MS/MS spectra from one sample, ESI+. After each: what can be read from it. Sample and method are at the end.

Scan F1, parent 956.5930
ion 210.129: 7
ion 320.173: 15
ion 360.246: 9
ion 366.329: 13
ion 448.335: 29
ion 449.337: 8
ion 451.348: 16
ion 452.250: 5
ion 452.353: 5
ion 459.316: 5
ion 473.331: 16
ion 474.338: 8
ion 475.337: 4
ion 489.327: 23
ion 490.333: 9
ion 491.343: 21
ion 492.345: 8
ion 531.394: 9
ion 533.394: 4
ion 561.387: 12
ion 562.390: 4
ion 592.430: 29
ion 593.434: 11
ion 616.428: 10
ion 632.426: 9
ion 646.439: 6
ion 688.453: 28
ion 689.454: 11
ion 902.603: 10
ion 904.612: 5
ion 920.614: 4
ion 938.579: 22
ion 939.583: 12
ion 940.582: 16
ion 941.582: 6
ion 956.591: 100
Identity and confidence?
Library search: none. Formula: undetermined. Mass differences fit H2O to 938.579, HCl to 920.614. tR 343 s.

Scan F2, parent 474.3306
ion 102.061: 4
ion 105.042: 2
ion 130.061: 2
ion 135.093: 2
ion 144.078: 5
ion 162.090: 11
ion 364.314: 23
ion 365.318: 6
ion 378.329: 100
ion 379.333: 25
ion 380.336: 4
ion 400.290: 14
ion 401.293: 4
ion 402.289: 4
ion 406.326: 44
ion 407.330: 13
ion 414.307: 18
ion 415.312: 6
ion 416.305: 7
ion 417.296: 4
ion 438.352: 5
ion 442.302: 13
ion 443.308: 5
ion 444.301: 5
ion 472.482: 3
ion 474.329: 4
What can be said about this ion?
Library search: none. Formula: undetermined. Mass differences fit CH4O to 442.302, C2H4O2 to 414.307. tR 329 s.

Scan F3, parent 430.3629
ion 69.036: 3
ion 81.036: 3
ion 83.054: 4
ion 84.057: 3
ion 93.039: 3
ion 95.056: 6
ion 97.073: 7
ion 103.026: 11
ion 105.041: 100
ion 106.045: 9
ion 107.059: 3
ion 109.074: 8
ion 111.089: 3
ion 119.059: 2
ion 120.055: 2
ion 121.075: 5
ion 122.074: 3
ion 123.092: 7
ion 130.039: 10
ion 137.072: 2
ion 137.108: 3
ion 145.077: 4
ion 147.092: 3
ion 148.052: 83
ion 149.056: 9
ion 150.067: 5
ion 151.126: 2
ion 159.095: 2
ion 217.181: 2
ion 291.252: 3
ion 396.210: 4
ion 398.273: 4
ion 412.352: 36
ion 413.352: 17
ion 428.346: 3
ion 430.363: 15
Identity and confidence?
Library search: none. Formula: undetermined. Mass differences fit H2O to 412.352. By mass alone: 123.092 C7H11N2+. tR 371 s.

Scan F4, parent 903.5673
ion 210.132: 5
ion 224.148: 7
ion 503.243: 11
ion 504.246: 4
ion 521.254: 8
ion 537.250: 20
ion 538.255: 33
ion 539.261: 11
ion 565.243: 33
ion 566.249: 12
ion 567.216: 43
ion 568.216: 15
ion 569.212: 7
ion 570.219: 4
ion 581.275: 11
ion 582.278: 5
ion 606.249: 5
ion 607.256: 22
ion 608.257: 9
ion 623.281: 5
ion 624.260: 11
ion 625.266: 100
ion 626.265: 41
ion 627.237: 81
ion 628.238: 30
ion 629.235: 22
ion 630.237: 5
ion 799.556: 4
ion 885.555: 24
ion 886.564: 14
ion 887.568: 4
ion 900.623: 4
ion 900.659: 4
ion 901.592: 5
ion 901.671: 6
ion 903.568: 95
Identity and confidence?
Best ion formula, uncertain: C55H75N4O7+. This spectrum alone may not be enough to confirm it. tR 440 s.

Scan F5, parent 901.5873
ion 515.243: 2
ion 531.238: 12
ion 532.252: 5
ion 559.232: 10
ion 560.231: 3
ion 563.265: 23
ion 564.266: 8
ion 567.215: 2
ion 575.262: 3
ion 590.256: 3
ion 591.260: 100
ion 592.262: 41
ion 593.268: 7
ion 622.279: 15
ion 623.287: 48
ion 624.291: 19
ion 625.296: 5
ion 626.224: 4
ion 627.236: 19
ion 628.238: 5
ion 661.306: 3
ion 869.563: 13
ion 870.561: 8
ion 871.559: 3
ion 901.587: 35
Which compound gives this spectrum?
Best ion formula, uncertain: C56H77N4O6+. A better scan would help confirm this. (p = 0.67). tR 515 s.
Assigned peaks: 531.238 C33H31N4O3+; 559.232 C34H31N4O4+; 563.265 C34H35N4O4+; 591.260 C35H35N4O5+; 622.279 C36H38N4O6+•; 623.287 C36H39N4O6+; 901.587 C56H77N4O6+ (precursor)

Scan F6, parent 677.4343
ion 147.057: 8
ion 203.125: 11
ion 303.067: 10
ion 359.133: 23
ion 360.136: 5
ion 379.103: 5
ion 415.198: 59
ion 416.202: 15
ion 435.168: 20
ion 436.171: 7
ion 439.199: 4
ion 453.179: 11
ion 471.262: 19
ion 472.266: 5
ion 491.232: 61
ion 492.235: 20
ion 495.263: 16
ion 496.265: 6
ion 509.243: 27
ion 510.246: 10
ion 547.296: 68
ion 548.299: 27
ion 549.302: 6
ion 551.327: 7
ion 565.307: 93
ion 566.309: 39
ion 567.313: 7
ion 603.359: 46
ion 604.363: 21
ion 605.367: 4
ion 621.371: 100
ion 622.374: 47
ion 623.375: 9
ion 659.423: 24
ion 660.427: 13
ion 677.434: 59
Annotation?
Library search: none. Formula: undetermined. Mass differences fit H2O to 659.423, C4H8 to 621.371. tR 428 s.

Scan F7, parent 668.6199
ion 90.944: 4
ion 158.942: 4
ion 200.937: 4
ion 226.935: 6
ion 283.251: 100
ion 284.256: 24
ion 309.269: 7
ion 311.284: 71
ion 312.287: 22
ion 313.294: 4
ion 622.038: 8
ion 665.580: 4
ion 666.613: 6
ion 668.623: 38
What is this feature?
Best ion formula, uncertain: C41H82NO5+. This spectrum alone may not be enough to confirm it. tR 573 s.

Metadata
Organism: Moorena bouillonii
MS platform: impact HD
This injection: latitude and longitude as deposited: 16.85 N, 112.35 E; extract: dichloromethane-methanol (2:1); setting: Paracel Islands; shrimp association: shrimp; material: cyanobacterial biomass
Data set: Moorena bouillonii extracts
Tags: Cyanobacterium, Moorena bouillonii
MassIVE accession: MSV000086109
